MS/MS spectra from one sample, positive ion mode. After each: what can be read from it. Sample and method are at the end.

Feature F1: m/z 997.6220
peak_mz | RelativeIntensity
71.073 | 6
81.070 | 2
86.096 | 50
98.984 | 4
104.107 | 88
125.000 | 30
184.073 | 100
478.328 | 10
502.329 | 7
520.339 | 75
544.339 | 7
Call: By mass alone: 104.107 C5H14NO+, 86.096 C5H12N+. RT 2.9 min.

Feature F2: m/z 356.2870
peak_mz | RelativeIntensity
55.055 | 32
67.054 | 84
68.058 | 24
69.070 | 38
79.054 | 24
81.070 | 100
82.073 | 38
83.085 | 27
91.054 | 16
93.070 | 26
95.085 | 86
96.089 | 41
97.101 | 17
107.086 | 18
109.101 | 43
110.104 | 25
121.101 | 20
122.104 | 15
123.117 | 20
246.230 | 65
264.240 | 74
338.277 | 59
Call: Likely the lipid MG 18:2 (C21H38O4, [M+H]+). What was isolated is the M+1 isotope of that ion. RT 3.1 min.

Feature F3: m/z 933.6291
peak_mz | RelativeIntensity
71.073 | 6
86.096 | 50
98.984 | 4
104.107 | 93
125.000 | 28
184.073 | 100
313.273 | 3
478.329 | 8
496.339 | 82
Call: By mass alone: 104.107 C5H14NO+, 86.096 C5H12N+. RT 2.9 min.

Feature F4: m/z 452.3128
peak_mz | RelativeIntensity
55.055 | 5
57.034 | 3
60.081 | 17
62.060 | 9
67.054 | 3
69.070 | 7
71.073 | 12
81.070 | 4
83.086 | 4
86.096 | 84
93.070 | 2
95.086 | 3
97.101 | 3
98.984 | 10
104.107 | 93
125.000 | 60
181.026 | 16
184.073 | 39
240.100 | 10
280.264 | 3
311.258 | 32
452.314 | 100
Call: C22H47NO6P+; most likely C22H46NO6P as [M+H]+. No structure assigned. Likely class: Glycerophospholipids. RT 2.9 min.
Peaks:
  55.055: C4H7+
  60.081: C3H10N+
  62.060: C2H8NO+
  69.070: C5H9+
  81.070: C6H9+
  83.086: C6H11+
  86.096: C5H12N+
  98.984: H4O4P+
  104.107: C5H14NO+
  125.000: C2H6O4P+
  181.026: C5H10O5P+
  184.073: C5H15NO4P+
  240.100: C8H19NO5P+
  311.258: C19H35O3+
  452.314: C22H47NO6P+ precursor

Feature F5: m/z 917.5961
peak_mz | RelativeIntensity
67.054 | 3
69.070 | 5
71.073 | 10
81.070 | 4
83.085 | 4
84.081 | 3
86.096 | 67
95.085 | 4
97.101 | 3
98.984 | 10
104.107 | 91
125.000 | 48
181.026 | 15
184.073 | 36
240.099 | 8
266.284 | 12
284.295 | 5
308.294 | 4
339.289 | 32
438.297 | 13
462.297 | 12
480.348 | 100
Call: By mass alone: 104.107 C5H14NO+, 86.096 C5H12N+, 69.070 C5H9+. RT 3.0 min.

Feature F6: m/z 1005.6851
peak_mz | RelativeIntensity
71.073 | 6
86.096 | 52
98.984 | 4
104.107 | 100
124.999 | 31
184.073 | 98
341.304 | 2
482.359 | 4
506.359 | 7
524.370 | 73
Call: By mass alone: 104.107 C5H14NO+, 86.096 C5H12N+. RT 3.0 min.

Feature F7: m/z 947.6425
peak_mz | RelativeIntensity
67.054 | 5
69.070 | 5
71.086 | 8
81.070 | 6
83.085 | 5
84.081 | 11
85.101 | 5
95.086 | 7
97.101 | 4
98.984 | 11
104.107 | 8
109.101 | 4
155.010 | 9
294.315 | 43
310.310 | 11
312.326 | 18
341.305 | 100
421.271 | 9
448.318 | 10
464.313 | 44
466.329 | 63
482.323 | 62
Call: By mass alone: 104.107 C5H14NO+, 95.086 C7H11+, 85.101 C6H13+, 84.081 C5H10N+, 81.070 C6H9+, 71.086 C5H11+. RT 3.1 min.

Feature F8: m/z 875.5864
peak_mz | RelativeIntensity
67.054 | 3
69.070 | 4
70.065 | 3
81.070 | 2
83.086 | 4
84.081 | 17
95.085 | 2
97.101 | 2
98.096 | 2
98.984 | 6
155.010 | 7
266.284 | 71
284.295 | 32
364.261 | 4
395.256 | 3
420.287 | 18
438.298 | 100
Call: Tentative composition C42H89N2O12P2+. RT 3.0 min.
Peaks:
  69.070: C5H9+
  84.081: C5H10N+
  98.984: H4O4P+
  155.010: C3H8O5P+
  266.284: C18H36N+
  284.295: C18H38NO+
  420.287: C21H43NO5P+
  438.298: C21H45NO6P+

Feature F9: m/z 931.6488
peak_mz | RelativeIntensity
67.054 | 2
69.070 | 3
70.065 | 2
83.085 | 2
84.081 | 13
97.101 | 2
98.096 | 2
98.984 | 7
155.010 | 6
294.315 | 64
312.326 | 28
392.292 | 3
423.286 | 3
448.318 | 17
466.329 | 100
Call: Tentative composition C46H97N2O12P2+. RT 3.1 min.
Peaks:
  84.081: C5H10N+
  98.984: H4O4P+
  155.010: C3H8O5P+
  294.315: C20H40N+
  312.326: C20H42NO+
  448.318: C23H47NO5P+
  466.329: C23H49NO6P+

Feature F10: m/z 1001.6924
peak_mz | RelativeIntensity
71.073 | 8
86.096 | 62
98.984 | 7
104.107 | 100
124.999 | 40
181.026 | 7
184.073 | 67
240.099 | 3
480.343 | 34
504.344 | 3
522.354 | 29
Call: By mass alone: 104.107 C5H14NO+, 86.096 C5H12N+. RT 3.0 min.

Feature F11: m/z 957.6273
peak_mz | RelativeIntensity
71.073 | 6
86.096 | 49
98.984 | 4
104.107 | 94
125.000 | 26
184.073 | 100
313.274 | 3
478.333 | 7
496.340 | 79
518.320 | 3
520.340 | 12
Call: By mass alone: 104.107 C5H14NO+, 86.096 C5H12N+. RT 2.9 min.

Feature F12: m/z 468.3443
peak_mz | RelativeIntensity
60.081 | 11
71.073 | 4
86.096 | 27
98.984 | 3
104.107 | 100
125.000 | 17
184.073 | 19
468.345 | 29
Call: Likely the lipid LPC O-15:0 (C23H50NO6P, [M+H]+). RT 2.9 min.
Peaks:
  60.081: C3H10N+
  86.096: C5H12N+
  104.107: C5H14NO+
  125.000: C2H6O4P+
  184.073: C5H15NO4P+
  468.345: C23H51NO6P+ precursor

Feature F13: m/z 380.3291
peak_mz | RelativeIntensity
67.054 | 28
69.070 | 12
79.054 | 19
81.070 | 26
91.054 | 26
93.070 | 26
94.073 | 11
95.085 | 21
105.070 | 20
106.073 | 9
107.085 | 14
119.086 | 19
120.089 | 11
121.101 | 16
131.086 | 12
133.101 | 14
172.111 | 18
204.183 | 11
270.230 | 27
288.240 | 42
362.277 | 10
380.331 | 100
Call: By mass alone: 133.101 C10H13+, 131.086 C10H11+, 121.101 C9H13+, 119.086 C9H11+, 107.085 C8H11+, 105.070 C8H9+, 95.085 C7H11+, 93.070 C7H9+, 91.054 C7H7+, 81.070 C6H9+, 79.054 C6H7+, 69.070 C5H9+, 67.054 C5H7+. RT 3.1 min.

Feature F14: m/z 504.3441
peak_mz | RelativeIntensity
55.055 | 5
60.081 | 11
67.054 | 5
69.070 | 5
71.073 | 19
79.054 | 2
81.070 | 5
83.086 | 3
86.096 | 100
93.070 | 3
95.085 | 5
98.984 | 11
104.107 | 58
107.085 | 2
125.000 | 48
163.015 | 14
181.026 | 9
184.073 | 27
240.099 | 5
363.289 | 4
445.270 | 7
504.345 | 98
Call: A weak lead: LPC O-16:0, C24H52NO6P, [M+Na]+. This ion alone may not settle the call. RT 2.9 min.
Peaks:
  55.055: C4H7+
  60.081: C3H10N+
  67.054: C5H7+
  69.070: C5H9+
  81.070: C6H9+
  86.096: C5H12N+
  95.085: C7H11+
  104.107: C5H14NO+
  445.270: C21H43NaO6P+ (loss of C3H9N)
  504.345: C24H52NNaO6P+ precursor

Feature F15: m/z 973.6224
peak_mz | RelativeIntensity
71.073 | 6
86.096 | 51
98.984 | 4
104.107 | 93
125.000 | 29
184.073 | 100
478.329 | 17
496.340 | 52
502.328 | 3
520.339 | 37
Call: By mass alone: 104.107 C5H14NO+, 86.096 C5H12N+. RT 2.9 min.

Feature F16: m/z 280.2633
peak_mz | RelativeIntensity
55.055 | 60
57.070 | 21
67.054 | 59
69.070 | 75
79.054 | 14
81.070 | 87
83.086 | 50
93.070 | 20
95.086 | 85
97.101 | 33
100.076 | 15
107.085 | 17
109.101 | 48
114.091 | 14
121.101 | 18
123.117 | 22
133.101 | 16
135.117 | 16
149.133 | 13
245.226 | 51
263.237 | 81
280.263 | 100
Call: A weak lead: FA 18:2 amide, C18H33NO, [M+H]+. RT 3.2 min.
Peaks:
  55.055: C4H7+
  57.070: C4H9+
  67.054: C5H7+
  69.070: C5H9+
  79.054: C6H7+
  81.070: C6H9+
  83.086: C6H11+
  93.070: C7H9+
  95.086: C7H11+
  97.101: C7H13+
  100.076: C5H10NO+
  107.085: C8H11+
  109.101: C8H13+
  114.091: C6H12NO+
  121.101: C9H13+
  123.117: C9H15+
  133.101: C10H13+
  135.117: C10H15+
  149.133: C11H17+
  245.226: C18H29+ (loss of H2O + NH3)
  263.237: C18H31O+ (loss of NH3)
  280.263: C18H34NO+ precursor

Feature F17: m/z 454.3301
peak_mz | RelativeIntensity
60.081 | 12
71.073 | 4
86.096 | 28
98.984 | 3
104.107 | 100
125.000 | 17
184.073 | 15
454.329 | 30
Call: Likely the lipid LPC O-14:0 (C22H48NO6P, [M+H]+). RT 2.8 min.
Peaks:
  60.081: C3H10N+
  86.096: C5H12N+
  104.107: C5H14NO+
  125.000: C2H6O4P+
  184.073: C5H15NO4P+
  454.329: C22H49NO6P+ precursor

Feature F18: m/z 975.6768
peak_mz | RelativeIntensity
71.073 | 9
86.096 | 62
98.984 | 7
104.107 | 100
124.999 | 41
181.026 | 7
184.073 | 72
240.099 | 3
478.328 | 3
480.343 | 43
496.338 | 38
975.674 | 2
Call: By mass alone: 104.107 C5H14NO+, 86.096 C5H12N+. RT 3.0 min.

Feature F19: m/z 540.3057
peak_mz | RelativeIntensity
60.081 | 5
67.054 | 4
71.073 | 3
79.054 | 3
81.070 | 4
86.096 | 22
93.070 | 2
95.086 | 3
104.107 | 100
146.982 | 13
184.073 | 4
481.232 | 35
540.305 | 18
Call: A weak lead: LPC 18:3, C26H48NO7P, [M+Na]+. RT 2.8 min.
Peaks:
  60.081: C3H10N+
  67.054: C5H7+
  86.096: C5H12N+
  104.107: C5H14NO+
  146.982: C2H5NaO4P+
  481.232: C23H39NaO7P+ (loss of C3H9N)
  540.305: C26H48NNaO7P+ precursor

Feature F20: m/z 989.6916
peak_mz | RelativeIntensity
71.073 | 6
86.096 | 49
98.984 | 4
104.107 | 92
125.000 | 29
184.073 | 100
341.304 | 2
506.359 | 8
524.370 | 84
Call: By mass alone: 104.107 C5H14NO+, 86.096 C5H12N+. RT 3.1 min.

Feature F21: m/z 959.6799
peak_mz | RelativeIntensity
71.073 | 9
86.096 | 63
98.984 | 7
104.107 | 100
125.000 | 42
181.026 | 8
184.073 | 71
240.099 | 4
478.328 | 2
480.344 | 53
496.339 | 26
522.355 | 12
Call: Tentative composition C48H101N2O12P2+. RT 3.0 min.
Peaks:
  86.096: C5H12N+
  98.984: H4O4P+
  104.107: C5H14NO+
  125.000: C2H6O4P+
  181.026: C5H10O5P+
  184.073: C5H15NO4P+
  240.099: C8H19NO5P+
  480.344: C24H51NO6P+
  496.339: C24H51NO7P+

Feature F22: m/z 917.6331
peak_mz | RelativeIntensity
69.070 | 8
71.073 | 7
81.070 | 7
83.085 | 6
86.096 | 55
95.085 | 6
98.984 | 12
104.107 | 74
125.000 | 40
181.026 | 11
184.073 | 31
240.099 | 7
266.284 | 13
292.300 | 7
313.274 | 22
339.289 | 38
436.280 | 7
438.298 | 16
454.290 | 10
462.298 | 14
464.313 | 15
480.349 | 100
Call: By mass alone: 104.107 C5H14NO+, 95.085 C7H11+, 86.096 C5H12N+, 83.085 C6H11+, 81.070 C6H9+, 69.070 C5H9+. RT 3.0 min.

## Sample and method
Organism: Mus musculus
MS platform: Q Exactive
Preparation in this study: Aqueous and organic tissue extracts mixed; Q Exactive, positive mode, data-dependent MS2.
Run details: material: oesophagus tissue; method: Q Exactive, positive mode, ddMS2; extract: aqueous and organic extracts mixed
Dataset: Mice GIMap Oesophagus Positive
